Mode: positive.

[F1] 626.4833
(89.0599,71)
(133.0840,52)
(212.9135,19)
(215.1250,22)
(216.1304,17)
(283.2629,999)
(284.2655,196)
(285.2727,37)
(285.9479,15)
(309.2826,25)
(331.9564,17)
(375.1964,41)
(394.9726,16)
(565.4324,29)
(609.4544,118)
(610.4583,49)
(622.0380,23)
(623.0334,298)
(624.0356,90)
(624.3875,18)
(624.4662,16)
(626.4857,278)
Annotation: [M+NH4]+ of C32H64O10; a weak lead is CCCCCCCCCCCCCCCC(=O)OCCOCCOCCOCCOCCOCCOCCOCCO or something close to it. Estimated probability 0.70. tR 442 s.
Fragment ions: 89.0599 C4H9O2+; 283.2629 C18H35O2+; 609.4544 C32H65O10+ (loss of NH3); 626.4857 precursor
Structure candidates for C32H64O10 [M+NH4]+, most likely first: CCCCCCCCCCCCCCCC(=O)OCCOCCOCCOCCOCCOCCOCCOCCO, p=70%; none of these, p=30%

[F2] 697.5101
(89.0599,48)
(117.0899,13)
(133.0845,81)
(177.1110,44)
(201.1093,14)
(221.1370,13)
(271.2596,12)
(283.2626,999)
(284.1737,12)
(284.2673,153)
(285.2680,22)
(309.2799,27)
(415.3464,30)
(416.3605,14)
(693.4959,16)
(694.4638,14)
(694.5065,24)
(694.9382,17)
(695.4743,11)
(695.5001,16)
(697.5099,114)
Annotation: Tentative composition C36H73O12+. Another ion of the same compound would help confirm this. Estimated probability 0.81. tR 438 s.
Fragment ions: 89.0599 C4H9O2+; 177.1110 C8H17O4+; 283.2626 C18H35O2+; 697.5099 precursor

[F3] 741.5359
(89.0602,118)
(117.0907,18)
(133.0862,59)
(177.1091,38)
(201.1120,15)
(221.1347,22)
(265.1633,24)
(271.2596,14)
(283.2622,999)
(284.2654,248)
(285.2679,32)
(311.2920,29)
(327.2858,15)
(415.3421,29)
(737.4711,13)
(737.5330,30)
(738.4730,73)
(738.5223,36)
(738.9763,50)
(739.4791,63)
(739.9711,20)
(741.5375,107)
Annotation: [M+H]+ of C38H76O13; a weak lead is CCCCCCCCCCCCCCCC(=O)OCCOCCOCCOCCOCCOCCOCCOCCOCCOCCOCCO or something close to it. Estimated probability 0.67. tR 439 s.
Fragment ions: 89.0602 C4H9O2+; 133.0862 C6H13O3+; 283.2622 C18H35O2+; 741.5375 precursor
Structure candidates for C38H76O13 [M+H]+, most likely first: CCCCCCCCCCCCCCCC(=O)OCCOCCOCCOCCOCCOCCOCCOCCOCCOCCOCCO, p=67%; none of these, p=33%

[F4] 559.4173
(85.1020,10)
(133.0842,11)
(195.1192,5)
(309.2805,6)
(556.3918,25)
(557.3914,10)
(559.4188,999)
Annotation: Tentative composition C29H60NaO8+. A better scan would help confirm this. tR 434 s.

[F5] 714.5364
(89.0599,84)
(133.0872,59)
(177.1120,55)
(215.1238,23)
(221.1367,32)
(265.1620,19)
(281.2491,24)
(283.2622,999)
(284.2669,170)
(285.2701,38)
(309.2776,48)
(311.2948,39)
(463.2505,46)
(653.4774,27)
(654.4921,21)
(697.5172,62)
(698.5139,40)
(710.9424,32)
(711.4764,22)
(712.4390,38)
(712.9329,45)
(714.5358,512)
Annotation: Tentative composition C36H76NO12+. Another ion of the same compound would help confirm this. Estimated probability 0.81. tR 439 s.
Fragment ions: 89.0599 C4H9O2+; 177.1120 C8H17O4+; 283.2622 C18H35O2+; 309.2776 C20H37O2+; 714.5358 precursor

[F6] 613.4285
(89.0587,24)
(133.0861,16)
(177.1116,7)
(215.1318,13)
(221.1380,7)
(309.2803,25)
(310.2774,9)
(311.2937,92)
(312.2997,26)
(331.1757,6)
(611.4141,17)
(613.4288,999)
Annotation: C32H62NaO9+; most likely C32H62O9 as [M+Na]+. No structure assigned. Estimated probability 0.84. tR 448 s.
Fragment ions: 311.2937 C20H39O2+; 331.1757 C16H27O7+; 613.4288 precursor
Structure candidates for C32H62O9 [M+Na]+, most likely first: CCCCCCCCC=CCCCCCCCC(=O)OCCOCCOCCOCCOCCOCCOCCO (in silico), p=15%; CCCCCCCCC=CCCCCCCCCOCCOCC(OCCO)C1OCC(OCCO)C1OCCO, p=12%; none of these, p=73%

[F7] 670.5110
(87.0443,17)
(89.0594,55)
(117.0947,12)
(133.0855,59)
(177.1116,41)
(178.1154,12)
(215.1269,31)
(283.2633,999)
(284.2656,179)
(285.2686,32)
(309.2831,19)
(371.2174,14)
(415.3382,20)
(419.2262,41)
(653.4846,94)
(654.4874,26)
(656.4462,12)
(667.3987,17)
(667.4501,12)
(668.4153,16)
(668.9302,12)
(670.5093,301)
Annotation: [M+NH4]+ of C34H68O11; a weak lead is CCCCCCCCCCCCCCCC(=O)OCCOCCOCCOCCOCCOCCOCCOCCOCCO or something close to it. Likely class: Fatty Acyls. Estimated probability 0.70. tR 440 s.
Fragment ions: 89.0594 C4H9O2+; 133.0855 C6H13O3+; 177.1116 C8H17O4+; 283.2633 C18H35O2+; 653.4846 C34H69O11+ (loss of NH3); 670.5093 precursor
Structure candidates for C34H68O11 [M+NH4]+, most likely first: CCCCCCCCCCCCCCCC(=O)OCCOCCOCCOCCOCCOCCOCCOCCOCCO, p=70%; none of these, p=30%

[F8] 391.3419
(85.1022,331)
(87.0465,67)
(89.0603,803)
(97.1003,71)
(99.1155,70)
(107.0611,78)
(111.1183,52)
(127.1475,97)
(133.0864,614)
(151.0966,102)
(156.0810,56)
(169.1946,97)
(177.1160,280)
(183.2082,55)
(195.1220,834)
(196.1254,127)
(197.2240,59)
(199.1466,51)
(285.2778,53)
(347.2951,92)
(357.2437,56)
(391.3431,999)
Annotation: C22H47O5+; most likely C22H46O5 as [M+H]+. No structure assigned. A better scan would help confirm this. Estimated probability 0.77. tR 430 s.
Fragment ions: 97.1003 C7H13+; 127.1475 C9H19+; 151.0966 C6H15O4+; 169.1946 C12H25+; 195.1220 C8H19O5+ (loss of C14H28); 285.2778 C18H37O2+ (loss of C4H10O3); 391.3431 precursor
Structure candidates for C22H46O5 [M+H]+, most likely first: 2-[2-[2-(2-tetradecoxyethoxy)ethoxy]ethoxy]ethanol, CCCCCCCCCCCCCCOCCOCCOCCOCCO, p=27%; 2-[2-[2-(2-tetradecan-6-yloxyethoxy)ethoxy]ethoxy]ethanol, CCCCCCCCC(CCCCC)OCCOCCOCCOCCO, p=5%; 1-[2-[2-[2-(2-hexoxyethoxy)ethoxy]ethoxy]ethoxy]octane, CCCCCCCCOCCOCCOCCOCCOCCCCCC, p=5%; 1-[2-[2-[2-(2-heptoxyethoxy)ethoxy]ethoxy]ethoxy]heptane, CCCCCCCOCCOCCOCCOCCOCCCCCCC, p=4%; 2-[2-[2-(2-tetradecan-4-yloxyethoxy)ethoxy]ethoxy]ethanol, CCCCCCCCCCC(CCC)OCCOCCOCCOCCO, p=3%; none of these, p=56%

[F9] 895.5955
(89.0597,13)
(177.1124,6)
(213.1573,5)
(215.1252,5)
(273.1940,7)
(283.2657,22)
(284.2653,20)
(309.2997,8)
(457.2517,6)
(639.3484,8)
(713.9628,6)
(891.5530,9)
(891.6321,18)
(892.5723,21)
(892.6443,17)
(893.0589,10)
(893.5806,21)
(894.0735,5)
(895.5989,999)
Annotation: Tentative composition C44H88NaO16+. Another ion of the same compound would help confirm this. tR 436 s.

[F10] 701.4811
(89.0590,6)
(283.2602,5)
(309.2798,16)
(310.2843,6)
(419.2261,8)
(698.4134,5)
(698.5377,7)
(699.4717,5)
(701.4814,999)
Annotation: Tentative composition C36H70NaO11+. A better scan would help confirm this. tR 448 s.

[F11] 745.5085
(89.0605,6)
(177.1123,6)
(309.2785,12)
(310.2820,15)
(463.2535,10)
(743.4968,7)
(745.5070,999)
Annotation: Tentative composition C38H74NaO12+. Estimated probability 0.63. tR 446 s.
Fragment ions: 89.0605 C4H9O2+; 177.1123 C8H17O4+; 309.2785 C20H37O2+; 463.2535 C22H39O10+; 745.5070 precursor
Structure candidates for C38H74O12 [M+Na]+, most likely first: CCCCCCCCC=CCCCCCCCC(=O)OCCOCCOCCOCCOCCOCCOCCOCCOCCOCCO (in silico), p=22%; none of these, p=78%

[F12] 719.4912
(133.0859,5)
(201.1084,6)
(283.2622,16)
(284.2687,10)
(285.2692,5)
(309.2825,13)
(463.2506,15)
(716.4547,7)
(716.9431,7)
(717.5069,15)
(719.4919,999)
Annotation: [M+Na]+ of C36H72O12; a weak lead is CCCCCCCCCCCCCCCC(=O)OCCOCCOCCOCCOCCOCCOCCOCCOCCOCCO or something close to it. tR 438 s.

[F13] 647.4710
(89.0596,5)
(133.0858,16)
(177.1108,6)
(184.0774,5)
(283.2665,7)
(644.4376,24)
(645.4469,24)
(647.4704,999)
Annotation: By mass alone: 133.0858 C6H13O3+, 89.0596 C4H9O2+. No confident formula. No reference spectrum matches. tR 430 s.

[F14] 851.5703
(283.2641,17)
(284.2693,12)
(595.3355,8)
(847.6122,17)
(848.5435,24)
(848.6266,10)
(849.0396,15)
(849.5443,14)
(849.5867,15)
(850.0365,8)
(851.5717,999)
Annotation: Tentative composition C42H84NaO15+. Another ion of the same compound would help confirm this. tR 436 s.

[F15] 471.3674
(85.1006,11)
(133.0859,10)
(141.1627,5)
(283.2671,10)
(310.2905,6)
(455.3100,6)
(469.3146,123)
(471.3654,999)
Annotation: The ion is C27H51O6+. A better scan would help confirm this. tR 441 s.

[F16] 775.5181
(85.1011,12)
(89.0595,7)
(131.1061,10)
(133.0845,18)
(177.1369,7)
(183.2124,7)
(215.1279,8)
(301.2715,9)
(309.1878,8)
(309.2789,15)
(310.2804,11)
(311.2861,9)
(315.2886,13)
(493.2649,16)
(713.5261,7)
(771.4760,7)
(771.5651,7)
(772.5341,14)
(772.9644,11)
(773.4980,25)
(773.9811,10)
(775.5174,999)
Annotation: By mass alone: 89.0595 C4H9O2+, 85.1011 C6H13+. No confident formula. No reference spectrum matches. tR 432 s.

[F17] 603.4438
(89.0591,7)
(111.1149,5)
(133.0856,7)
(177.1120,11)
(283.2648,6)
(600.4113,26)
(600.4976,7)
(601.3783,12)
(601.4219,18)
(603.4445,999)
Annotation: Tentative composition C31H64NaO9+. Another ion of the same compound would help confirm this. tR 431 s.

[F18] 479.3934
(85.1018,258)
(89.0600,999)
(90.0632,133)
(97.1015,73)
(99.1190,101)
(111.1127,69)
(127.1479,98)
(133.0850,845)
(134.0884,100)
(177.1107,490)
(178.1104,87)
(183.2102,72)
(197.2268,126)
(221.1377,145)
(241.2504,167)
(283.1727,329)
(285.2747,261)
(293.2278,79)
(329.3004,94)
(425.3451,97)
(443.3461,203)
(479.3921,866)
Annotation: C26H55O7+; most likely C26H54O7 as [M+H]+. No structure assigned. A better scan would help confirm this. Estimated probability 0.74. tR 428 s.
Fragment ions: 85.1018 C6H13+; 97.1015 C7H13+; 127.1479 C9H19+; 183.2102 C13H27+; 197.2268 C14H29+; 479.3921 precursor
Structure candidates for C26H54O7 [M+H]+, most likely first: 3,6,9,12,15,18-Hexaoxadotriacontan-1-ol, CCCCCCCCCCCCCCOCCOCCOCCOCCOCCOCCO, p=28%; CCCCCCCCCCOCCOCCOCCOCCOCCOCCCCCCO, p=3%; none of these, p=69%

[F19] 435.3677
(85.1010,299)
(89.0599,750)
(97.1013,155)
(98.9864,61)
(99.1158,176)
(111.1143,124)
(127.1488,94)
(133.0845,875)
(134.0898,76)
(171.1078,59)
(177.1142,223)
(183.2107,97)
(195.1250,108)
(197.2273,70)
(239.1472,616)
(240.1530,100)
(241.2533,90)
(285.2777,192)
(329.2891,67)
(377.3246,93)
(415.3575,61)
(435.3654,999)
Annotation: The ion is C24H51O6+. A better scan would help confirm this. tR 429 s.

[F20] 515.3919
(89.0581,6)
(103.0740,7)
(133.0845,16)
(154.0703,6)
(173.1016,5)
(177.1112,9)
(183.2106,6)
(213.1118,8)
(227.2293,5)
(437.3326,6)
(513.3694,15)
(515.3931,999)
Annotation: Tentative composition C27H56NaO7+. A better scan would help confirm this. tR 436 s.

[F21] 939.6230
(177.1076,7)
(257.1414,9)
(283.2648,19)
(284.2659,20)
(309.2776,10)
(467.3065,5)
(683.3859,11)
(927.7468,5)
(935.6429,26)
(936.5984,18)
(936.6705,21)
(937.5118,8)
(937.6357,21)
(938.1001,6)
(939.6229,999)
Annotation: Tentative composition C46H92NaO17+. A better scan would help confirm this. tR 433 s.

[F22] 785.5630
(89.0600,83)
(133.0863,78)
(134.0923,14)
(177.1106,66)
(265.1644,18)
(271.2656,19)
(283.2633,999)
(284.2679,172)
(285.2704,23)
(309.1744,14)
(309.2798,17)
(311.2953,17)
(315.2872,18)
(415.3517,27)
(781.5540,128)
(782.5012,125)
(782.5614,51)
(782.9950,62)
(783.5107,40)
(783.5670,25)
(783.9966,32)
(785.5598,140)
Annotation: Tentative composition C40H81O14+. Another ion of the same compound would help confirm this. Estimated probability 0.62. tR 437 s.
Fragment ions: 89.0600 C4H9O2+; 133.0863 C6H13O3+; 283.2633 C18H35O2+; 785.5598 precursor
